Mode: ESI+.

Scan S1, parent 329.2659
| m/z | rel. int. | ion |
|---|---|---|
| 312.3273 | 34 |  |
| 261.2197 | 26 | C18H29O+ (CH8O3 lost) |
| 163.1100 | 23 | C11H15O+ |
| 139.1106 | 25 | C9H15O+ |
| 131.0837 | 28 | C10H11+ |
| 123.0797 | 32 | C8H11O+ |
| 109.1004 | 55 | C8H13+ |
| 107.0843 | 36 | C8H11+ |
| 95.0846 | 100 | C7H11+ |
| 81.0686 | 26 | C6H9+ |
Call: Ion C19H37O4+, likely [M+H]+ of C19H36O4; structure open. (p = 0.76). Retention time: 6.5 min.

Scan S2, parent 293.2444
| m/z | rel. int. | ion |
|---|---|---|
| 149.1311 | 19 | C11H17+ |
| 133.0994 | 17 | C10H13+ |
| 131.0838 | 34 | C10H11+ |
| 109.1008 | 55 | C8H13+ |
| 107.0839 | 30 | C8H11+ |
| 95.0847 | 100 | C7H11+ |
| 93.0693 | 30 | C7H9+ |
| 81.0695 | 62 | C6H9+ |
| 79.0548 | 19 | C6H7+ |
| 67.0543 | 37 | C5H7+ |
Call: A weak lead: FA 18:3 methyl ester, C19H32O2, [M+H]+. (p = 0.82). Retention time: 7.5 min.

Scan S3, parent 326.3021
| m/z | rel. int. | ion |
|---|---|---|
| 309.2757 | 90 | C20H37O2+ (NH3 lost) |
| 308.2908 | 100 | C20H38NO+ (H2O lost) |
| 149.1297 | 25 |  |
| 135.1151 | 46 | C10H15+ |
| 121.0998 | 90 | C9H13+ |
| 109.0994 | 41 | C8H13+ |
| 97.0636 | 20 | C6H9O+ |
| 95.0834 | 29 | C7H11+ |
| 83.0847 | 39 | C6H11+ |
| 81.0690 | 29 | C6H9+ |
Call: A weak lead: NAE 18:1, C20H39NO2, [M+H]+. (p = 0.51). Retention time: 7.7 min.

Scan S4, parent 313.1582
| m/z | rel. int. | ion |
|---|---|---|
| 247.2384 | 57 |  |
| 163.1443 | 37 |  |
| 149.1300 | 70 |  |
| 135.1145 | 100 |  |
| 121.0993 | 88 |  |
| 109.1004 | 43 | C8H13+ |
| 107.0842 | 35 | C8H11+ |
| 97.0998 | 34 | C7H13+ |
| 93.0683 | 34 |  |
| 83.0853 | 37 | C6H11+ |
Call: Ion formula probably C14H26NaO6+. This spectrum alone may not be enough to confirm it. (p = 0.52). Retention time: 8.1 min.

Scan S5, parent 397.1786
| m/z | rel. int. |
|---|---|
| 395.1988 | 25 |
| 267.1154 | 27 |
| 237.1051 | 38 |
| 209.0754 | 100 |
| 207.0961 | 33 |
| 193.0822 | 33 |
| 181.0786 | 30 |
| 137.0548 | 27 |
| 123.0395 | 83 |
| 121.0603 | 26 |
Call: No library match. No confident formula. Retention time: 11.4 min.

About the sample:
Organism: Mus musculus
MS platform: maXis
Preparation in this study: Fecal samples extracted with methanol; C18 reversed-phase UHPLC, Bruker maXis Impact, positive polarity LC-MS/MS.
Material: feces
Extract: methanol
Method: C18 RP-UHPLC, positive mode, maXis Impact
Data set: SEED Mouse Fecal
